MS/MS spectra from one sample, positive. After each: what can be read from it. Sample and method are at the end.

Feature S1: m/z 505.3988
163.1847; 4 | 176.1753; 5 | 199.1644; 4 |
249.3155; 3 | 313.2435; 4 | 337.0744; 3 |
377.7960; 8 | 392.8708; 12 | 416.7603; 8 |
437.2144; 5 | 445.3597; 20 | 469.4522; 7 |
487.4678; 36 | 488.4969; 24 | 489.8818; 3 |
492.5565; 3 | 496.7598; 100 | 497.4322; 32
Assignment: Best ion formula, uncertain: C30H53N2O4+. This scan alone may not settle the call. Some main peaks are unassigned, so the spectrum may be mixed. Eluted at 15.8 min.

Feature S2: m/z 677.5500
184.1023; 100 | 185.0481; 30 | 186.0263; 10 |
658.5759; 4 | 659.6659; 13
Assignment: Likely inorganic or metal-containing ion. This scan alone may not settle the call. Eluted at 15.8 min.

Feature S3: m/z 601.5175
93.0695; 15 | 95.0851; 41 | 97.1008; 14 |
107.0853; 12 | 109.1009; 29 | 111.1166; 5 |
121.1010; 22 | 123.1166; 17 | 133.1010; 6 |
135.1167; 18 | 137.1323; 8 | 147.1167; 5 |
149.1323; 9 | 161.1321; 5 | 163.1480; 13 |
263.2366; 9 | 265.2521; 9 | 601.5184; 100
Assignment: Ion C39H69O4+, likely [M+H-H2O]+ of C39H70O5; structure open. Eluted at 15.9 min.
Annotated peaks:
m/z 601.5184 C39H69O4+ precursor
m/z 265.2521 C18H33O+
m/z 263.2366 C18H31O+
m/z 163.1480 C12H19+
m/z 161.1321 C12H17+
m/z 149.1323 C11H17+
m/z 147.1167 C11H15+
m/z 137.1323 C10H17+
m/z 135.1167 C10H15+
m/z 133.1010 C10H13+
m/z 123.1166 C9H15+
m/z 121.1010 C9H13+
m/z 111.1166 C8H15+
m/z 109.1009 C8H13+
m/z 107.0853 C8H11+
m/z 97.1008 C7H13+
m/z 95.0851 C7H11+
m/z 93.0695 C7H9+

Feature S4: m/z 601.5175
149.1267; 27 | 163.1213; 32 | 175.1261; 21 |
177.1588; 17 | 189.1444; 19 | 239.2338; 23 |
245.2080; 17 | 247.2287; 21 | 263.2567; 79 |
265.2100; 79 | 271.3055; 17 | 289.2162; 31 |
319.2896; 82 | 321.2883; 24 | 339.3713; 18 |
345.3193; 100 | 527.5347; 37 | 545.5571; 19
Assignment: Best ion formula, uncertain: C39H69O4+. This scan alone may not settle the call. Some main peaks are unassigned, so the spectrum may be mixed. Eluted at 15.9 min.

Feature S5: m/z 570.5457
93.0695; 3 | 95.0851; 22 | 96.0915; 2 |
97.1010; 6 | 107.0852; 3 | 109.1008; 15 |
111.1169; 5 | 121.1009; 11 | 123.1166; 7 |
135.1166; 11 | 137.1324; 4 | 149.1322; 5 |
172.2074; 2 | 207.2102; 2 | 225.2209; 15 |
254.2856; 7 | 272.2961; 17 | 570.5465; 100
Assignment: Fragments with one fitting formula: 149.1322 C11H17+, 137.1324 C10H17+, 135.1166 C10H15+, 123.1166 C9H15+, 121.1009 C9H13+, 111.1169 C8H15+, 109.1008 C8H13+, 107.0852 C8H11+, 97.1010 C7H13+, 95.0851 C7H11+, 93.0695 C7H9+. No formula scored well. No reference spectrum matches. Eluted at 15.9 min.

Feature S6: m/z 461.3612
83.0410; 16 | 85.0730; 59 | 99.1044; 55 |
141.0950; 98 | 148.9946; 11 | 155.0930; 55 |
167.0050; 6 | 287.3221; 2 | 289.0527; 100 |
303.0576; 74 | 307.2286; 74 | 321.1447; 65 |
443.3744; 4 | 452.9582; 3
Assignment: Ion formula C29H49O4+; adduct and structure open. This scan alone may not settle the call. Some main peaks are unassigned, so the spectrum may be mixed. Eluted at 15.9 min.

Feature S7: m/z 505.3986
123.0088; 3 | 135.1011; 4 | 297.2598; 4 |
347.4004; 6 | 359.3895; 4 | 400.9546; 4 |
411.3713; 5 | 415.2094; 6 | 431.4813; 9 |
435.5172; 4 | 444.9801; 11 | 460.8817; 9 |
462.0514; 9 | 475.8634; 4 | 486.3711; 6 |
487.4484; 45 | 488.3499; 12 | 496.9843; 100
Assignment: Best ion formula, uncertain: C30H53N2O4+. This scan alone may not settle the call. Some main peaks are unassigned, so the spectrum may be mixed. Eluted at 16.0 min.

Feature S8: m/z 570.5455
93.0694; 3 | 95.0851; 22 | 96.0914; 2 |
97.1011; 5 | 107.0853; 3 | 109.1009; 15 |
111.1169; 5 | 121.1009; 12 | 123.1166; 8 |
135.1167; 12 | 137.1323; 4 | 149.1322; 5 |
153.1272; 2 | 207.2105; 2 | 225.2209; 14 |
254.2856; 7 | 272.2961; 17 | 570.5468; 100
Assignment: Fragments with one fitting formula: 153.1272 C10H17O+, 149.1322 C11H17+, 137.1323 C10H17+, 135.1167 C10H15+, 123.1166 C9H15+, 121.1009 C9H13+, 111.1169 C8H15+, 109.1009 C8H13+, 107.0853 C8H11+, 97.1011 C7H13+, 95.0851 C7H11+, 93.0694 C7H9+. No formula scored well. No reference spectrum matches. Eluted at 16.0 min.

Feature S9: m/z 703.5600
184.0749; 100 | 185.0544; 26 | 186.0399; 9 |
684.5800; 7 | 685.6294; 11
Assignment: Formula candidates: C42H75N2O6+ (75% of fragment height). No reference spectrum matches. Eluted at 16.2 min.

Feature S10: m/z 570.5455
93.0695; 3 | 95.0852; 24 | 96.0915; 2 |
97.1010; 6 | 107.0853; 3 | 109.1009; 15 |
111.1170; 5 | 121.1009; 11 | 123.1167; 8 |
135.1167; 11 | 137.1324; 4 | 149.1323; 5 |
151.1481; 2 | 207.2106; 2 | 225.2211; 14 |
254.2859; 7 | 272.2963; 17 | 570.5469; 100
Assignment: Fragments with one fitting formula: 151.1481 C11H19+, 149.1323 C11H17+, 137.1324 C10H17+, 135.1167 C10H15+, 123.1167 C9H15+, 121.1009 C9H13+, 111.1170 C8H15+, 109.1009 C8H13+, 107.0853 C8H11+, 97.1010 C7H13+, 95.0852 C7H11+, 93.0695 C7H9+. No formula scored well. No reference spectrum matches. Eluted at 16.2 min.

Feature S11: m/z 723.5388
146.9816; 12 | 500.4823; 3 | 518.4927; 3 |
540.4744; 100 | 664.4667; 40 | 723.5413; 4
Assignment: Tentatively the lipid SM 34:2;O2 (C39H77N2O6P, [M+Na]+). Eluted at 16.2 min.
Annotated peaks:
m/z 723.5413 C39H77N2NaO6P+ precursor
m/z 664.4667 C36H68NNaO6P+ (loss of C3H9N)
m/z 146.9816 C2H5NaO4P+

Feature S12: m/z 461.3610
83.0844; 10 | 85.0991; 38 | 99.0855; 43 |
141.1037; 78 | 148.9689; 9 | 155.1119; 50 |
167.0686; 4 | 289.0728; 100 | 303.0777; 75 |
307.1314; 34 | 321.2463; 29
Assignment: Best ion formula, uncertain: C29H49O4+. This scan alone may not settle the call. Some main peaks are unassigned, so the spectrum may be mixed. Eluted at 16.2 min.

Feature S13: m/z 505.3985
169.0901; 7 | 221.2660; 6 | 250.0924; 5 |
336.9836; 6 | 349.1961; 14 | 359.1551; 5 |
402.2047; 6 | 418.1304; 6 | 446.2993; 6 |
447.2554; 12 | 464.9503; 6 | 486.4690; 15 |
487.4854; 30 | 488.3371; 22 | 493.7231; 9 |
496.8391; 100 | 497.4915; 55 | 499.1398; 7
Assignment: Best ion formula, uncertain: C30H53N2O4+. This scan alone may not settle the call. Some main peaks are unassigned, so the spectrum may be mixed. Eluted at 16.2 min.

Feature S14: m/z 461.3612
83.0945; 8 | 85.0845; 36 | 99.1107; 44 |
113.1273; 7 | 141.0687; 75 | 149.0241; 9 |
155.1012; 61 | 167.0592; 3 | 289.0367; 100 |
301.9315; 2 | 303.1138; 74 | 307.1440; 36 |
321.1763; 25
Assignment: Best ion formula, uncertain: C29H49O4+. This scan alone may not settle the call. Some main peaks are unassigned, so the spectrum may be mixed. Eluted at 16.4 min.

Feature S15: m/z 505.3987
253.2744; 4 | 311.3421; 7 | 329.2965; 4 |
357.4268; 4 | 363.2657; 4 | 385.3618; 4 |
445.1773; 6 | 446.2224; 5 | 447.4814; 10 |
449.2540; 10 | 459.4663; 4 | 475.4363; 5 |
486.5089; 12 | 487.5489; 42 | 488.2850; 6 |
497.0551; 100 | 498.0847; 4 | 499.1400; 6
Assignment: Best ion formula, uncertain: C30H53N2O4+. This scan alone may not settle the call. Some main peaks are unassigned, so the spectrum may be mixed. Eluted at 16.5 min.

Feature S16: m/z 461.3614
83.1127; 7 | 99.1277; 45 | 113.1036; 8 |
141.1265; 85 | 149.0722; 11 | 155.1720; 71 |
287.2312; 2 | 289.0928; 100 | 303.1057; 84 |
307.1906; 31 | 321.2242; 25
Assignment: Ion formula C29H49O4+; adduct and structure open. This scan alone may not settle the call. Some main peaks are unassigned, so the spectrum may be mixed. Eluted at 16.5 min.

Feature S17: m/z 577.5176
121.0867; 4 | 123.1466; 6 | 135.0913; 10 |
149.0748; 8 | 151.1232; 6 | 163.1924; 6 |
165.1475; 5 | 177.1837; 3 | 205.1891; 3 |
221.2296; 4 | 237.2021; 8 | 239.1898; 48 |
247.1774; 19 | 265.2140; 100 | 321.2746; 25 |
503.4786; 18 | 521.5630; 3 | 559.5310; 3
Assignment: Ion formula C37H69O4+; adduct and structure open. This scan alone may not settle the call. Eluted at 16.8 min.

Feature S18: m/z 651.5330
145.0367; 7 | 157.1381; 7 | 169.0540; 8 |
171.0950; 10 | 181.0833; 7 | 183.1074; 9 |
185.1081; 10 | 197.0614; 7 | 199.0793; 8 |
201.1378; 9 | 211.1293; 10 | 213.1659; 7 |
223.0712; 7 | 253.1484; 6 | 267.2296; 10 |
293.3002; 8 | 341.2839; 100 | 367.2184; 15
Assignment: Ion C43H71O4+, likely [M+H-H2O]+ of C43H72O5; structure open. This scan alone may not settle the call. Eluted at 16.8 min.
Annotated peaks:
m/z 341.2839 C24H37O+

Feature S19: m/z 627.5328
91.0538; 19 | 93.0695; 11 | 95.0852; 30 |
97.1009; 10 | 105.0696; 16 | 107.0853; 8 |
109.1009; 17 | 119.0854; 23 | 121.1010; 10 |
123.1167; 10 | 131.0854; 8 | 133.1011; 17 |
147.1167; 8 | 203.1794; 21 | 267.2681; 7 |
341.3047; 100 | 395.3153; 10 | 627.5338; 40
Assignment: Best ion formula, uncertain: C41H71O4+. Eluted at 17.0 min.
Annotated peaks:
m/z 627.5338 C41H71O4+ precursor
m/z 395.3153 C24H43O4+
m/z 341.3047 C21H41O3+
m/z 267.2681 C18H35O+
m/z 203.1794 C15H23+
m/z 147.1167 C11H15+
m/z 133.1011 C10H13+
m/z 131.0854 C10H11+
m/z 123.1167 C9H15+
m/z 121.1010 C9H13+
m/z 119.0854 C9H11+
m/z 109.1009 C8H13+
m/z 107.0853 C8H11+
m/z 105.0696 C8H9+
m/z 97.1009 C7H13+
m/z 95.0852 C7H11+
m/z 93.0695 C7H9+
m/z 91.0538 C7H7+

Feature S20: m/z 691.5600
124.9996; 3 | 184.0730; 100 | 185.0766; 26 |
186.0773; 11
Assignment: Likely inorganic or metal-containing ion. This scan alone may not settle the call. Eluted at 17.0 min.

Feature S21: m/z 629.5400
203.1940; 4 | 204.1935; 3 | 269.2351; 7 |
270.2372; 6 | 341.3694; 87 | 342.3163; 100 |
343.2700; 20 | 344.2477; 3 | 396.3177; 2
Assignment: Best ion formula, uncertain: C41H71O4+. The selected precursor is its M+2 isotope peak. Eluted at 17.2 min.

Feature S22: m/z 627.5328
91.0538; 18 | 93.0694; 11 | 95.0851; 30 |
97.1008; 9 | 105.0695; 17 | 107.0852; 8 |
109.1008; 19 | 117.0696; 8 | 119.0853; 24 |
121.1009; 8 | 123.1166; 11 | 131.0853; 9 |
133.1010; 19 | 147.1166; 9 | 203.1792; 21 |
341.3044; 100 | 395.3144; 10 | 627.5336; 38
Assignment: Best ion formula, uncertain: C41H71O4+. Eluted at 17.2 min.
Annotated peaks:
m/z 627.5336 C41H71O4+ precursor
m/z 395.3144 C24H43O4+
m/z 341.3044 C21H41O3+
m/z 203.1792 C15H23+
m/z 147.1166 C11H15+
m/z 133.1010 C10H13+
m/z 131.0853 C10H11+
m/z 123.1166 C9H15+
m/z 121.1009 C9H13+
m/z 119.0853 C9H11+
m/z 117.0696 C9H9+
m/z 109.1008 C8H13+
m/z 107.0852 C8H11+
m/z 105.0695 C8H9+
m/z 97.1008 C7H13+
m/z 95.0851 C7H11+
m/z 93.0694 C7H9+
m/z 91.0538 C7H7+

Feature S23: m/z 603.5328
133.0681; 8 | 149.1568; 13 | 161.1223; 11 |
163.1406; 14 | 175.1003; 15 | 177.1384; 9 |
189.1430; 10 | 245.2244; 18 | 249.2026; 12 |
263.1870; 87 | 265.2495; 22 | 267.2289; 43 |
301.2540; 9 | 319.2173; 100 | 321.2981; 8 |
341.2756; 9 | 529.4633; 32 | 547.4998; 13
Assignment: Best ion formula, uncertain: C39H71O4+. This scan alone may not settle the call. Eluted at 17.3 min.

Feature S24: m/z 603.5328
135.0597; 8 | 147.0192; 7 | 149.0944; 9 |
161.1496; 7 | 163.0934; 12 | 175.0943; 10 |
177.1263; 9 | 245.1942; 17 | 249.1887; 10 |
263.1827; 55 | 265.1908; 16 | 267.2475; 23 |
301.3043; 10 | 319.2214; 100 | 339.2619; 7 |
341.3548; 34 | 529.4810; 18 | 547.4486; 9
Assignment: Ion formula C39H71O4+; adduct and structure open. This scan alone may not settle the call. Some main peaks are unassigned, so the spectrum may be mixed. Eluted at 17.6 min.

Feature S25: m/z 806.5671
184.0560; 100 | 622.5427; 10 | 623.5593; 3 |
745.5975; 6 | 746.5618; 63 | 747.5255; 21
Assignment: Best ion formula, uncertain: C46H81NO8P+. Eluted at 17.7 min.

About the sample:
Acquired on: LTQ Velos ETD
Method: LC-MS/MS lipidomics positive mode
Run type: pooled QC
Project: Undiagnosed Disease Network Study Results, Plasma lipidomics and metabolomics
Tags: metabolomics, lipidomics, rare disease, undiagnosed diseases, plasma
